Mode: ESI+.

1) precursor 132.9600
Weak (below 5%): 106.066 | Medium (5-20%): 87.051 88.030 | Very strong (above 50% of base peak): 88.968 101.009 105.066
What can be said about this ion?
Reads as inorganic or metal-containing ion. A better scan would help confirm this. (p = 0.78). It comes off at 633 s.

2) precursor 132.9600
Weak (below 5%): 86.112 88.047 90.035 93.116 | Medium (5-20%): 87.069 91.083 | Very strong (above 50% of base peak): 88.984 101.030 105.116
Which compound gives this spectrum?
Reads as inorganic or metal-containing ion. A better scan would help confirm this. (p = 0.78). It comes off at 634 s.

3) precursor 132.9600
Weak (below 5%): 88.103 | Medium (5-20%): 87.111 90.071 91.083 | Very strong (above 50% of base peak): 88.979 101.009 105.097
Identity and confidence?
Reads as inorganic or metal-containing ion. A better scan would help confirm this. (p = 0.78). It comes off at 635 s.

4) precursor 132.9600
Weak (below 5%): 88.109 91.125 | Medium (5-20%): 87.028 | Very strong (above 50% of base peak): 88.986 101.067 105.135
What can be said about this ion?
Reads as inorganic or metal-containing ion. A better scan would help confirm this. (p = 0.78). It comes off at 631 s.

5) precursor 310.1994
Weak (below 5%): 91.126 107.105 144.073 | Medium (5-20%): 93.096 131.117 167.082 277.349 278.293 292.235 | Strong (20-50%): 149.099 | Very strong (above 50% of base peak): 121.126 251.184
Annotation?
Ion formula probably C15H29NNaO4+. Another ion of the same compound would help confirm this. Some main peaks are unassigned, so the spectrum may be mixed. It comes off at 631 s.

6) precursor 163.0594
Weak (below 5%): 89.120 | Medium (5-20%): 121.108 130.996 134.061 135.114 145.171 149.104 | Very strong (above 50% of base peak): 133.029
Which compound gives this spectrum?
Ion formula probably C6H11O5+. A better scan would help confirm this. Some main peaks are unassigned, so the spectrum may be mixed. It comes off at 635 s.

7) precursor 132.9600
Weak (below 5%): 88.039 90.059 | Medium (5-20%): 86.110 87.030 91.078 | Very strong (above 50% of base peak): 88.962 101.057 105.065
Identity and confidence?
Reads as inorganic or metal-containing ion. A better scan would help confirm this. (p = 0.78). It comes off at 629 s.

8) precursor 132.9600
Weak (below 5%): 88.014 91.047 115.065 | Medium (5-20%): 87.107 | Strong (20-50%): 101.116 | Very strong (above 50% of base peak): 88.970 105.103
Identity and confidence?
Reads as inorganic or metal-containing ion. A better scan would help confirm this. (p = 0.78). It comes off at 631 s.

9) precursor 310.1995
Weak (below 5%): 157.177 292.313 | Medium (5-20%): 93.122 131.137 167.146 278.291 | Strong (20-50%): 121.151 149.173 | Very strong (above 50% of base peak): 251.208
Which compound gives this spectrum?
Ion formula probably C15H29NNaO4+. Another ion of the same compound would help confirm this. Some main peaks are unassigned, so the spectrum may be mixed. It comes off at 628 s.

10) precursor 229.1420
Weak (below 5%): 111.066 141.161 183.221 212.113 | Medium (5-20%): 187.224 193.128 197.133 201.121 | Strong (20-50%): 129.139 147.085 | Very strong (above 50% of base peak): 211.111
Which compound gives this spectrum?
Ion formula probably C12H21O4+. A better scan would help confirm this. Some main peaks are unassigned, so the spectrum may be mixed. It comes off at 631 s.

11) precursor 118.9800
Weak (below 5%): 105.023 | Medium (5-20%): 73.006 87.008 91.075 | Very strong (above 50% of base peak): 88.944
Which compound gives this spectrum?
Reads as inorganic or metal-containing ion. A better scan would help confirm this. (p = 0.78). It comes off at 633 s.

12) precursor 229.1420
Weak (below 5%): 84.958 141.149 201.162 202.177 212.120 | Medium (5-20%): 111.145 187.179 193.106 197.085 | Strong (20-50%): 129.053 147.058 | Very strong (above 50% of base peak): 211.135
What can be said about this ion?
Ion formula probably C12H21O4+. A better scan would help confirm this. (p = 0.77). It comes off at 633 s.
Peak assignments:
  211.135 C12H19O3+ loss of H2O

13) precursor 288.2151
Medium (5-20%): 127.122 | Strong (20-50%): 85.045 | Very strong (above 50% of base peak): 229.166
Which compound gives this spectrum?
Ion formula probably C15H30NO4+. A better scan would help confirm this. (p = 0.70). It comes off at 632 s.

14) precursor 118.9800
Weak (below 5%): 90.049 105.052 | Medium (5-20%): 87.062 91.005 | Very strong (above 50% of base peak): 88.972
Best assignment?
Reads as inorganic or metal-containing ion. A better scan would help confirm this. (p = 0.78). It comes off at 630 s.

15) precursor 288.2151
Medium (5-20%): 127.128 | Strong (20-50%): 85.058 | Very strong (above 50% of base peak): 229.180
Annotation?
Ion formula C15H30NO4+; adduct and structure open. A better scan would help confirm this. (p = 0.90). It comes off at 635 s.
Peak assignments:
  229.180 C13H25O3+ loss of C2H5NO

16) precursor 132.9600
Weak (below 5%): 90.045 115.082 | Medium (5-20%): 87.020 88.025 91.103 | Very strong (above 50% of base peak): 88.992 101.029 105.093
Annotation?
Reads as inorganic or metal-containing ion. A better scan would help confirm this. (p = 0.78). It comes off at 630 s.

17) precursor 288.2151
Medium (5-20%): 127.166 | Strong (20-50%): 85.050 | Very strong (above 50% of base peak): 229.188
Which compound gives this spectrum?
Ion formula probably C15H30NO4+. A better scan would help confirm this. Some main peaks are unassigned, so the spectrum may be mixed. It comes off at 633 s.

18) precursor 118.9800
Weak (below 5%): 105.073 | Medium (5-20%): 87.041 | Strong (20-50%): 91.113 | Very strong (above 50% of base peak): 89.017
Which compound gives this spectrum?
Reads as inorganic or metal-containing ion. A better scan would help confirm this. (p = 0.78). It comes off at 634 s.

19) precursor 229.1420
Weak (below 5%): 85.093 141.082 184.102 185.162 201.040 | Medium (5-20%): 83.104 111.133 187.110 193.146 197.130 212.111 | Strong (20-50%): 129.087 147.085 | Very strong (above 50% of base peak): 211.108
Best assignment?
Ion formula probably C12H21O4+. A better scan would help confirm this. Some main peaks are unassigned, so the spectrum may be mixed. It comes off at 632 s.

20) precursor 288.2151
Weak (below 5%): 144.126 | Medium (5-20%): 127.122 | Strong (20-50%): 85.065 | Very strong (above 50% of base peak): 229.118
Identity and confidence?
Ion formula probably C15H30NO4+. A better scan would help confirm this. Some main peaks are unassigned, so the spectrum may be mixed. It comes off at 629 s.

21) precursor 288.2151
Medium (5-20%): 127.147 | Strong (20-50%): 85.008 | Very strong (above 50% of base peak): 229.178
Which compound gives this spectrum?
Ion formula probably C15H30NO4+. A better scan would help confirm this. (p = 0.83). It comes off at 631 s.
Peak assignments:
  229.178 C13H25O3+ loss of C2H5NO
  127.147 C9H19+ loss of C6H11NO4

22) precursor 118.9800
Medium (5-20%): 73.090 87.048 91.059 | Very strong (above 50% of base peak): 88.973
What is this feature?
Reads as inorganic or metal-containing ion. A better scan would help confirm this. (p = 0.78). It comes off at 634 s.

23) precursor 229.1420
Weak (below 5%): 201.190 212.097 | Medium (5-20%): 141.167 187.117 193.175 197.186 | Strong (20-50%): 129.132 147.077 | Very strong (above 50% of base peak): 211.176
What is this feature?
Ion formula probably C12H21O4+. A better scan would help confirm this. Some main peaks are unassigned, so the spectrum may be mixed. It comes off at 635 s.

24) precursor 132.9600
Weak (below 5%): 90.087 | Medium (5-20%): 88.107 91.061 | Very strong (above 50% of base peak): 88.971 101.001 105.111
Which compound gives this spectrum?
Reads as inorganic or metal-containing ion. A better scan would help confirm this. (p = 0.78). It comes off at 632 s.

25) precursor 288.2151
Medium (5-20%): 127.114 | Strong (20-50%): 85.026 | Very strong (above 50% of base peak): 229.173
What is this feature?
Ion formula probably C15H30NO4+. A better scan would help confirm this. Some main peaks are unassigned, so the spectrum may be mixed. It comes off at 630 s.

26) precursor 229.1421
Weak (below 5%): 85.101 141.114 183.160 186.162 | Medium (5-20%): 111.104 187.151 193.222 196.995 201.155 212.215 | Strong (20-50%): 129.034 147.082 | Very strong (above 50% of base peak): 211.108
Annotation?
Ion formula probably C12H21O4+. A better scan would help confirm this. Some main peaks are unassigned, so the spectrum may be mixed. It comes off at 630 s.

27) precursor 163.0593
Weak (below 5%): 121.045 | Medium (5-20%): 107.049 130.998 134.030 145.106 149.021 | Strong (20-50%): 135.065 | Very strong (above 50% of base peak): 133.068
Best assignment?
Ion formula probably C6H11O5+. A better scan would help confirm this. Some main peaks are unassigned, so the spectrum may be mixed. It comes off at 634 s.

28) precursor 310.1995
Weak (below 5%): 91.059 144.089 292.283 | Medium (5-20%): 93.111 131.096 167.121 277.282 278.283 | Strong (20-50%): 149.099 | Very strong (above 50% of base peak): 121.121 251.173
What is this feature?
Ion formula probably C15H29NNaO4+. Another ion of the same compound would help confirm this. Some main peaks are unassigned, so the spectrum may be mixed. It comes off at 630 s.

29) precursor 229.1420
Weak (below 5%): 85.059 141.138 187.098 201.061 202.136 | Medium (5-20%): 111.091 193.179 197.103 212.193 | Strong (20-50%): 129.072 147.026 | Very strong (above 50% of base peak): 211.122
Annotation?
Ion formula probably C12H21O4+. A better scan would help confirm this. Some main peaks are unassigned, so the spectrum may be mixed. It comes off at 629 s.

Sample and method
Sample origin: Homo sapiens
Instrument: LTQ Orbitrap Velos (Thermo Scientific)
Material: maternal plasma
Dataset: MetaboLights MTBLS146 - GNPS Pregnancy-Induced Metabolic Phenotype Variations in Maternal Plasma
Keywords: Homo sapiens
